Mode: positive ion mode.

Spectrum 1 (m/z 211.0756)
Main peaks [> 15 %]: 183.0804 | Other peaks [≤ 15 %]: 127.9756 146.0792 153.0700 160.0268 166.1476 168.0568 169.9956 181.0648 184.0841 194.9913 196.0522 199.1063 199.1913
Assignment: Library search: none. Tentative formulas, best first: C14H11O2+ (score 0.48, explains 42%). Mass differences fit CO to 183.0804.

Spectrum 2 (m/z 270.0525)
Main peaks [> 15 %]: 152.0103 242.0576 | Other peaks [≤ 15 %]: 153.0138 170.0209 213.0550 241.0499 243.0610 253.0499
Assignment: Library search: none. Tentative formulas, best first: C11H13NO5P+ (score 0.45, explains 82%). Mass differences fit CO to 242.0576.

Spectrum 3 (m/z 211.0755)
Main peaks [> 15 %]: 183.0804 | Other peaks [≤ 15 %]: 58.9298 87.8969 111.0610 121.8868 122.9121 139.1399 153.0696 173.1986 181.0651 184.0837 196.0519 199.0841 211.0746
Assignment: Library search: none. Tentative formulas, best first: C14H11O2+ (score 0.63, explains 43%). If C14H11O2+: main product ions: 183.0804 C13H11O+, 153.0696 C12H9+. Mass differences fit CO to 183.0804.

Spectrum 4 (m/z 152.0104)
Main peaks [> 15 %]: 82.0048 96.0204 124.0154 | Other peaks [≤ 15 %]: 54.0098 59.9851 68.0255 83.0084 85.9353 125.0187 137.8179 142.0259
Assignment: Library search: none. Tentative formulas, best first: C3H7NO4P+ (score 0.54, explains 79%). Mass differences fit CO to 124.0154.

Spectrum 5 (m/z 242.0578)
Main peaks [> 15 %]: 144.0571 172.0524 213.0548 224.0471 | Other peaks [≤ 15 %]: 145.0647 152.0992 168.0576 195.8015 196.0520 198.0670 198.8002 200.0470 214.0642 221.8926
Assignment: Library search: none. Tentative formulas, best first: C10H13NO4P+ (score 0.53, explains 62%); C11H13ClNO3+ (score 0.42, explains 65%). The first would be C10H12NO4P as [M+H]+. If C10H13NO4P+: fragment formulas: 224.0471 C10H11NO3P+, 214.0642 C9H13NO3P+, 200.0470 C8H11NO3P+, 145.0647 C10H9O+. Mass differences fit H2O to 224.0471, CH2O2 to 196.0520.

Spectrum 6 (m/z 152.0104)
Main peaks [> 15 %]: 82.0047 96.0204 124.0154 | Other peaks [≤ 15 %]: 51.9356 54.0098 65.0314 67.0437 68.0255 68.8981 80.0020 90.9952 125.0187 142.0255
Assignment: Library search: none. Tentative formulas, best first: C3H7NO4P+ (score 0.52, explains 78%). Mass differences fit CO to 124.0154.

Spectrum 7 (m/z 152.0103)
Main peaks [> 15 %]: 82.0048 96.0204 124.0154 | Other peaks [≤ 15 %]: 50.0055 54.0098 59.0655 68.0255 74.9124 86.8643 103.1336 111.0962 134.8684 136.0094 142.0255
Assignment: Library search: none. Tentative formulas, best first: C3H7NO4P+ (score 0.41, explains 64%). Mass differences fit CO to 124.0154.

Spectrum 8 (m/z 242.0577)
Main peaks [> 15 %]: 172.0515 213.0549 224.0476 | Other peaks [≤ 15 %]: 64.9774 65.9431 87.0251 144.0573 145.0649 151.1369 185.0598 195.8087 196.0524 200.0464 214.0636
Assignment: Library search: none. Tentative formulas, best first: C10H13NO4P+ (score 0.60, explains 61%); C11H13ClNO3+ (score 0.39, explains 61%). The first would be C10H12NO4P as [M+H]+. If C10H13NO4P+: fragments: 224.0476 C10H11NO3P+, 214.0636 C9H13NO3P+, 145.0649 C10H9O+. Mass differences fit H2O to 224.0476, CO to 214.0636.

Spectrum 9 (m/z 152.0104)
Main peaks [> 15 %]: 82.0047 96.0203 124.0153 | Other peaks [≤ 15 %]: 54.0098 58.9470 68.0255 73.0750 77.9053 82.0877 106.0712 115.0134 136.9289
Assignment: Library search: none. Tentative formulas, best first: C3H7NO4P+ (score 0.41, explains 65%). Mass differences fit CO to 124.0153.

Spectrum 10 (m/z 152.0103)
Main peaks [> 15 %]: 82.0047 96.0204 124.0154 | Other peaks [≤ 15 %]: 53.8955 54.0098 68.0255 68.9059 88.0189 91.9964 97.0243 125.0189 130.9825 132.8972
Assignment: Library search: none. Tentative formulas, best first: C3H7NO4P+ (score 0.59, explains 74%). Mass differences fit CO to 124.0154.

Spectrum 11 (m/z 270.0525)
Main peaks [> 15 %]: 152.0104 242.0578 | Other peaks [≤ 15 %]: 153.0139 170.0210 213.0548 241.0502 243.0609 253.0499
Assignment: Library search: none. Tentative formulas, best first: C11H13NO5P+ (score 0.48, explains 79%). Mass differences fit CO to 242.0578.

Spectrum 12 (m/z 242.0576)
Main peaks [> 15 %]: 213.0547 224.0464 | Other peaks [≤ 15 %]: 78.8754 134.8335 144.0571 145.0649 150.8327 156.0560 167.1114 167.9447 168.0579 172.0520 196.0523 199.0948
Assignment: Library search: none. Tentative formulas, best first: C9H12N3O3S+ (score 0.73, explains 57%); C12H8N3O3+ (score 0.18, explains 57%). The first would be C9H11N3O3S as [M+H]+. If C9H12N3O3S+: fragments: 224.0464 C9H10N3O2S+, 196.0523 C8H10N3OS+, 144.0571 C8H6N3+. Mass differences fit H2O to 224.0464, CH2O2 to 196.0523.

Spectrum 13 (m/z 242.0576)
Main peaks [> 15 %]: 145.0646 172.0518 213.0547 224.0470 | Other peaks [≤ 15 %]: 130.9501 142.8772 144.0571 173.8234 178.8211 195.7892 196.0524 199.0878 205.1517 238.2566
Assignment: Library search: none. Tentative formulas, best first: C9H12N3O3S+ (score 0.76, explains 60%); C12H8N3O3+ (score 0.17, explains 56%). The first would be C9H11N3O3S as [M+H]+. If C9H12N3O3S+: fragment formulas: 224.0470 C9H10N3O2S+, 196.0524 C8H10N3OS+, 172.0518 C9H6N3O+, 144.0571 C8H6N3+. Mass differences fit H2O to 224.0470, CH2O2 to 196.0524.

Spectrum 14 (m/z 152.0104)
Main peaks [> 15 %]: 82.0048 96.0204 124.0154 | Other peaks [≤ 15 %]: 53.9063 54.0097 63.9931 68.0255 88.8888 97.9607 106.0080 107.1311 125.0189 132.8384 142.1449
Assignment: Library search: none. Tentative formulas, best first: C3H7NO4P+ (score 0.52, explains 61%). The first would be C3H6NO4P as [M+H]+. Mass differences fit CO to 124.0154.

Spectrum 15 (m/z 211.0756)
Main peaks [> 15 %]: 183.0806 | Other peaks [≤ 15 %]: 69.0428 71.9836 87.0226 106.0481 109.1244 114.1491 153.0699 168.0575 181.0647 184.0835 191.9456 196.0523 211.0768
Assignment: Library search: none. Tentative formulas, best first: C14H11O2+ (score 0.56, explains 46%). If C14H11O2+: fragment formulas: 183.0806 C13H11O+, 153.0699 C12H9+. Mass differences fit CO to 183.0806.

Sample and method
Acquired on: LTQ Orbitrap
Extract: 75% methanol with 0.1% formic acid
Material: polyphenol standard compound
Run type: standard
Data set: MSn study of polyphenol standards
